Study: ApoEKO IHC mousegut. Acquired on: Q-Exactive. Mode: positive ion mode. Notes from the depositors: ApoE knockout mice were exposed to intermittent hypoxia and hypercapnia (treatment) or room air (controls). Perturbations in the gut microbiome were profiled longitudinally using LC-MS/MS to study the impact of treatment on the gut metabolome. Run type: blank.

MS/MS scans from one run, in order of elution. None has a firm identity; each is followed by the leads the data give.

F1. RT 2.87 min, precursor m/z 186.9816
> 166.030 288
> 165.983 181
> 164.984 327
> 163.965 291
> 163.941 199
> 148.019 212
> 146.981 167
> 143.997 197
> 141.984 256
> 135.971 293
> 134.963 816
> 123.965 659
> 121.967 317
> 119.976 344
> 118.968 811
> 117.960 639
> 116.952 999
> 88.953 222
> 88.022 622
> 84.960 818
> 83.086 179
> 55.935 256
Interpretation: Likely inorganic or metal-containing ion.

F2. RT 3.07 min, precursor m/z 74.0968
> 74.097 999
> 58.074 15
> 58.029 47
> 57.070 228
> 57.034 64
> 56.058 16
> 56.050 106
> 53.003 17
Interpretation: The ion is C4H12N+.
Assigned peaks: m/z 74.097 C4H12N+ (precursor); m/z 57.070 C4H9+

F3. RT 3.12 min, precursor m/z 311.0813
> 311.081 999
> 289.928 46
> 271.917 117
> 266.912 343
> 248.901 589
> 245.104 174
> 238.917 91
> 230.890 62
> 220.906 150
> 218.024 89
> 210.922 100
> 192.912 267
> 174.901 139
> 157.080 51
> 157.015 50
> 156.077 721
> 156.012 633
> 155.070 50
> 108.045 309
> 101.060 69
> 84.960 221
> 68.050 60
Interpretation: Tentatively Sulfadimethoxine, COc1cc(NS(=O)(=O)c2ccc(N)cc2)nc(OC)n1 (C12H14N4O4S, [M+H]+).

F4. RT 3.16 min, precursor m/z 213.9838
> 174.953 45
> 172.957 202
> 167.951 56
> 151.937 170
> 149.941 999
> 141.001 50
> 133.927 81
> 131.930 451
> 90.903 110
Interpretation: Likely inorganic or metal-containing ion.

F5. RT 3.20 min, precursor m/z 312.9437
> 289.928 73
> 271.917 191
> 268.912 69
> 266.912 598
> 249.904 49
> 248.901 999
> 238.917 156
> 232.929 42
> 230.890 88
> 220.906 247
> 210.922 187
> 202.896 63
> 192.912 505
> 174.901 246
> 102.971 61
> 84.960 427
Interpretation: Likely inorganic or metal-containing ion.

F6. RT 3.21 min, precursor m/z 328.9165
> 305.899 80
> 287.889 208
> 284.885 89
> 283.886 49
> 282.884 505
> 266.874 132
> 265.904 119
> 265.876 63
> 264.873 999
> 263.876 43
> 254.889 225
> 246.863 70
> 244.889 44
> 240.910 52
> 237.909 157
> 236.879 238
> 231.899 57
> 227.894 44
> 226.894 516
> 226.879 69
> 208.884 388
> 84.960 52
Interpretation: Likely inorganic or metal-containing ion.

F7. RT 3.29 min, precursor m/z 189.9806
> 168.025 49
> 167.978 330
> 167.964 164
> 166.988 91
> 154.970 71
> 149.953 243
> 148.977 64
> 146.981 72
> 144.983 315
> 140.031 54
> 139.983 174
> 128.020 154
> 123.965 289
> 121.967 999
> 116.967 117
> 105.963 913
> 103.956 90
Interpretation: Likely inorganic or metal-containing ion.

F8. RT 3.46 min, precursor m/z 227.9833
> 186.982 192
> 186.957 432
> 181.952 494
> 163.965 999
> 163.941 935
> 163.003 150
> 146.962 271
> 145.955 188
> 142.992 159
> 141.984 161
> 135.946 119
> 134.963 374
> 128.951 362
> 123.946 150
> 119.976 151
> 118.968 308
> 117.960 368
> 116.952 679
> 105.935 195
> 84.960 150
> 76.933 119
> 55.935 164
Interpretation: Likely inorganic or metal-containing ion.

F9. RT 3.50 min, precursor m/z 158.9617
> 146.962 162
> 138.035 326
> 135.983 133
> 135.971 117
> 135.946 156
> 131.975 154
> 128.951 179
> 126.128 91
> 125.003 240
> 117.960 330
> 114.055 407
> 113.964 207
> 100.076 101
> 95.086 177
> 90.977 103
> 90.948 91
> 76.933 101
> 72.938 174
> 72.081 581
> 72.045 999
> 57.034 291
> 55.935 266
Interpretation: Losses from the precursor: CH2O to 128.951.

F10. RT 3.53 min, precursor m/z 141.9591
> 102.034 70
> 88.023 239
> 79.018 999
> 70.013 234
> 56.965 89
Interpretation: Not annotated.

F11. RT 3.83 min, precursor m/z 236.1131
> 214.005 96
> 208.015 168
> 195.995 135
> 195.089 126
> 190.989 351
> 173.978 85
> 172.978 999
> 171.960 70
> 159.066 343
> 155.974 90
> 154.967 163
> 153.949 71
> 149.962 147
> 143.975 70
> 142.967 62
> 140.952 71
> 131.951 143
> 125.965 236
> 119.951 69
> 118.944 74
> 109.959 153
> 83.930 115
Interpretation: The ion is C9H18NO6+. Much of the strong signal is not assigned to this ion.

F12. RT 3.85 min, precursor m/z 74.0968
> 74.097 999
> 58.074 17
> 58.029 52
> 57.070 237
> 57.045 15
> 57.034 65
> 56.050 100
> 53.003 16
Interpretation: The ion is C4H12N+.
Assigned peaks: m/z 74.097 C4H12N+ (precursor); m/z 57.070 C4H9+

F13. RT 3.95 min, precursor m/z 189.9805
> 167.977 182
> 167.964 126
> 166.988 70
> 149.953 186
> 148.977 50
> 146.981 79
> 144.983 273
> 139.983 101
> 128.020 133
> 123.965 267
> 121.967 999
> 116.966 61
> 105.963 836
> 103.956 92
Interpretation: Likely inorganic or metal-containing ion.

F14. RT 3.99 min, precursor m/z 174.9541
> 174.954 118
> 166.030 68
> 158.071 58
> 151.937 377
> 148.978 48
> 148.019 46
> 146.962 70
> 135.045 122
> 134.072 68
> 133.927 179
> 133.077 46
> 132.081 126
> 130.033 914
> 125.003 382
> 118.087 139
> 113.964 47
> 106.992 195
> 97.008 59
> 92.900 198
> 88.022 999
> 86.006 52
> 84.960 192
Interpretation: Not annotated.

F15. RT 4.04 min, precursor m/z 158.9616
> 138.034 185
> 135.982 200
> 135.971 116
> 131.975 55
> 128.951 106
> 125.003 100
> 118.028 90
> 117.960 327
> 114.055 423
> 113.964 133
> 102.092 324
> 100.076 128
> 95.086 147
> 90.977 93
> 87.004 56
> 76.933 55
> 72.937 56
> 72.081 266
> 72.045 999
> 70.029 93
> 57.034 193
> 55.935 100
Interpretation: Losses from the precursor: CH2O to 128.951.

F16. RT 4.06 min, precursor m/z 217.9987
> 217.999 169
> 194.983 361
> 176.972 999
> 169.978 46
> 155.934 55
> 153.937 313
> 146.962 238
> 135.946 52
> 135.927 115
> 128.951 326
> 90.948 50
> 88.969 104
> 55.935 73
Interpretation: Likely inorganic or metal-containing ion.

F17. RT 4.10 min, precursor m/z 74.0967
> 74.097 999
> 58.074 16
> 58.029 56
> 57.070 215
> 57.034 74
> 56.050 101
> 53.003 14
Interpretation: The ion is C4H12N+.

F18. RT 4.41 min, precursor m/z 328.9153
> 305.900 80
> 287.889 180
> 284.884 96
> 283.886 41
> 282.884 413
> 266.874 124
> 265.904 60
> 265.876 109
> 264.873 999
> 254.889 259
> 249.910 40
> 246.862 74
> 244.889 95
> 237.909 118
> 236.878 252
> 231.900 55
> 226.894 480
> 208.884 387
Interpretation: Likely inorganic or metal-containing ion.

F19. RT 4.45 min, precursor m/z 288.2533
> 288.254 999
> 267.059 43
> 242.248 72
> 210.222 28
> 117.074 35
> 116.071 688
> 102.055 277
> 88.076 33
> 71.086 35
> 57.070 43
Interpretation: Likely 2-(dodecylamino)-3-hydroxybutanoic acid, CCCCCCCCCCCCNC(C(=O)O)C(C)O or a close isomer (C16H33NO3, [M+H]+).
Assigned peaks: m/z 288.254 C16H34NO3+ (precursor); m/z 242.248 C15H32NO+; m/z 210.222 C14H28N+; m/z 116.071 C5H10NO2+; m/z 102.055 C4H8NO2+; m/z 88.076 C4H10NO+; m/z 71.086 C5H11+; m/z 57.070 C4H9+
Ranked candidates for C16H33NO3 [M+H]+: 2-(dodecylamino)-3-hydroxybutanoic acid, CCCCCCCCCCCCNC(C(=O)O)C(C)O: 34%; 3-[2-hydroxydodecyl(methyl)amino]propanoic acid, CCCCCCCCCCC(O)CN(C)CCC(=O)O: 6%; something else: 60%

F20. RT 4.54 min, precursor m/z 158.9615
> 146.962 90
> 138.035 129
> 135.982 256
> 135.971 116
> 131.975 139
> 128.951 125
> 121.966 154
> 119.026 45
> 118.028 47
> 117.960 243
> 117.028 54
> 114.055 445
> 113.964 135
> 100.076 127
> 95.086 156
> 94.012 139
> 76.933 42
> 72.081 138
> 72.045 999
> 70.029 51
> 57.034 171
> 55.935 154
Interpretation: Losses from the precursor: CH2O to 128.951.

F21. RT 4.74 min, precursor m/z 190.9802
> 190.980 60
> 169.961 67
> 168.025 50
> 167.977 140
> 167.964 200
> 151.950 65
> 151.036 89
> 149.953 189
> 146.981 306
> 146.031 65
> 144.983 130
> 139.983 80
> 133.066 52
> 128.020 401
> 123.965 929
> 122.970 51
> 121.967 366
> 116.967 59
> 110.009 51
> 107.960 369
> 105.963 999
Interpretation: Likely inorganic or metal-containing ion.

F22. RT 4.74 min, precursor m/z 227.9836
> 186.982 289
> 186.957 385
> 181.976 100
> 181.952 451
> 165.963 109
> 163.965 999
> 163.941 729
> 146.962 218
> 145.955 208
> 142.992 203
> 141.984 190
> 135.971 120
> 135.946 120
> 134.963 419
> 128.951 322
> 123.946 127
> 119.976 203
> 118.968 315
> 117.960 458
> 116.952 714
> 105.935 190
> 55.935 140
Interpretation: Likely inorganic or metal-containing ion.
